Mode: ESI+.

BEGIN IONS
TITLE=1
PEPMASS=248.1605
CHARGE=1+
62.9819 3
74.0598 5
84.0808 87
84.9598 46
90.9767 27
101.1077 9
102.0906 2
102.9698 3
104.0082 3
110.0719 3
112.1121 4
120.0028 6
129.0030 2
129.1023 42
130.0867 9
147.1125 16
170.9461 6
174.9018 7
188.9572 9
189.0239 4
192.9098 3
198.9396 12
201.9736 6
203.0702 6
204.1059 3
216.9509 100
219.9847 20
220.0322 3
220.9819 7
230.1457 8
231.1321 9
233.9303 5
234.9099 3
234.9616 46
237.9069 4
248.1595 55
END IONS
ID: Likely formula C10H21N3O4 ([M+H]+, ion C10H22N3O4+). The spectrum may be mixed. Retention time: 32 s. CE 32.

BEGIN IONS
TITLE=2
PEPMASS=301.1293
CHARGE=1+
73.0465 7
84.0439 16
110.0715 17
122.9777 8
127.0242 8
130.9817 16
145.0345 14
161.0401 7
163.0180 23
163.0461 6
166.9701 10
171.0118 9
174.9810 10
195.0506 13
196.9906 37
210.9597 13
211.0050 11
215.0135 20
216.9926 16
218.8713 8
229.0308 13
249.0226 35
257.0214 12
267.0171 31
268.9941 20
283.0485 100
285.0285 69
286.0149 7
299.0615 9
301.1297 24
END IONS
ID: Ion formula C15H17N4O3+; adduct and structure open. This ion alone may not settle the call. Retention time: 71 s. CE 32.

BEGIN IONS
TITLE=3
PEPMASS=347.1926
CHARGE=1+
56.0495 16 C3H6N+
60.0556 14
70.0653 66 C4H8N+
71.0683 12
74.0602 61 C3H8NO+
75.0633 9
84.0447 47 C4H6NO+
84.0808 63 C5H10N+
101.0701 10 C4H9N2O+
102.0545 17 C4H8NO2+
110.0723 14 C5H8N3+
112.0874 36 C5H10N3+
113.0893 9
115.0875 13 C5H11N2O+
116.0711 12 C5H10NO2+
129.1022 54 C6H13N2O+
140.0690 10 C5H8N4O+•
156.0776 9 C6H10N3O2+
158.0919 10 C6H12N3O2+
166.1131 17
167.1163 18
175.1194 51 C6H15N4O2+
176.1221 22
177.1257 11
201.1234 23 C9H17N2O3+
203.1033 20 C8H15N2O4+
204.1063 10
218.1502 100 C9H20N3O3+
227.0627 10
231.1369 26 C13H17N3O+•
240.1344 8 C11H18N3O3+
303.0212 12
324.6709 28
329.1664 12
337.6778 8
338.1733 12
END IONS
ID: Likely formula C14H26N4O6 ([M+H]+, ion C14H27N4O6+). Likely class: Carboxylic acids and derivatives. A better scan would help confirm this. The spectrum may be mixed. Retention time: 45 s. CE 32.
Structure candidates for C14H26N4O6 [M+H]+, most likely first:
  NC(CCC(=O)NCCCCNC(=O)CCC(N)C(=O)O)C(=O)O (0.06)
  CC(NC(=O)C(CCCCN)NC(=O)CCC(N)C(=O)O)C(=O)O (in silico) (0.05)
  not listed (0.89)

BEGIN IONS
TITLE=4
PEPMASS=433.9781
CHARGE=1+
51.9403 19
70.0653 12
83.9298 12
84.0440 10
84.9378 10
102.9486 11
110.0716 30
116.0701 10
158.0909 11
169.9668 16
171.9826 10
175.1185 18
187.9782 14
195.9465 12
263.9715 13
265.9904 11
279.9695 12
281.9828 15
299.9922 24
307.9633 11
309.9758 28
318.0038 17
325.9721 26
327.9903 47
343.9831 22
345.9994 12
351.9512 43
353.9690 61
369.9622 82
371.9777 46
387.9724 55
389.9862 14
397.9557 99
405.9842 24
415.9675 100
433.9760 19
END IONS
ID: Likely inorganic or metal-containing ion. Retention time: 70 s. CE 32.

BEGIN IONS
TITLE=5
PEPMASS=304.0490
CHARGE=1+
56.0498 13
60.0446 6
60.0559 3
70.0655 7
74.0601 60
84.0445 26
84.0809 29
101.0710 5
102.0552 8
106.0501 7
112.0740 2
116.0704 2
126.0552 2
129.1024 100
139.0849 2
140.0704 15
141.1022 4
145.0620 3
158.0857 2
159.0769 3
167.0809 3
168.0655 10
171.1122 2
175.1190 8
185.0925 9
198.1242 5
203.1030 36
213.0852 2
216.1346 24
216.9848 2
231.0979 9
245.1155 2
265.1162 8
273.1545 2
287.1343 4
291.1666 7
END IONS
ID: Small ions: 168.0655 C8H10NO3+, 140.0704 C7H10NO2+, 106.0501 C3H8NO3+, 102.0552 C4H8NO2+, 101.0710 C4H9N2O+, 84.0809 C5H10N+, 84.0445 C4H6NO+, 74.0601 C3H8NO+, 70.0655 C4H8N+, 60.0446 C2H6NO+, 56.0498 C3H6N+. Possible markers: 84.0809 (lysine or pipecolate immonium), 84.0445 (glutamate or glutamine fragment). No confident formula. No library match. Retention time: 39 s. CE 32.

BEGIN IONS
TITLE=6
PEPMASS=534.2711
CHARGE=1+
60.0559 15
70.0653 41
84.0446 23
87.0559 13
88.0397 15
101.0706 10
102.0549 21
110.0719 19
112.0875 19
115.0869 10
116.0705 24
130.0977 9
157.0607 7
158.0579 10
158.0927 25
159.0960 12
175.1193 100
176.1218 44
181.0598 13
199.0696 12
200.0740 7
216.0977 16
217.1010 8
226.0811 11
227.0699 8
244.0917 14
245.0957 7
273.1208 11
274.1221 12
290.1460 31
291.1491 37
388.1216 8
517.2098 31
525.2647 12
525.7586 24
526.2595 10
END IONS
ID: Small ions: 158.0927 C6H12N3O2+, 157.0607 C6H9N2O3+, 130.0977 C5H12N3O+, 116.0705 C5H10NO2+, 115.0869 C5H11N2O+, 112.0875 C5H10N3+, 102.0549 C4H8NO2+, 101.0706 C4H9N2O+, 88.0397 C3H6NO2+, 87.0559 C3H7N2O+, 84.0446 C4H6NO+, 70.0653 C4H8N+. Possible markers: 84.0446 (glutamate or glutamine fragment), 70.0653 (proline immonium). No confident formula. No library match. Retention time: 43 s. CE 32.

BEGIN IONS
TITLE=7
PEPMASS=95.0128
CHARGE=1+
53.0026 1 C3HO+ (loss of C2H2O)
67.0181 1 C4H3O+ (loss of CO)
67.0544 1
83.0129 3
95.0129 100 precursor
END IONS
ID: Ion formula C5H3O2+; adduct and structure open. A better scan would help confirm this. Retention time: 53 s. CE 32.

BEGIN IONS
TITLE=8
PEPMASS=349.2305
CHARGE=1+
84.0810 99 C5H10N+
104.1065 23 C5H14NO+
105.1113 24
129.1028 100 C6H13N2O+
130.0863 88 C6H12NO2+
147.1134 81 C6H15N2O2+
175.1078 26 C7H15N2O3+
230.1490 21
248.1593 25
287.1690 24
END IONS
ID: Tentatively Arginine, NC(N)=NCCCC(N)C(=O)O (C6H14N4O2, [2M+H]+). This ion alone may not settle the call. Retention time: 38 s. CE 32.

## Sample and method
MS platform: Thermo Q Exactive HF-X Orbitrap
Sample: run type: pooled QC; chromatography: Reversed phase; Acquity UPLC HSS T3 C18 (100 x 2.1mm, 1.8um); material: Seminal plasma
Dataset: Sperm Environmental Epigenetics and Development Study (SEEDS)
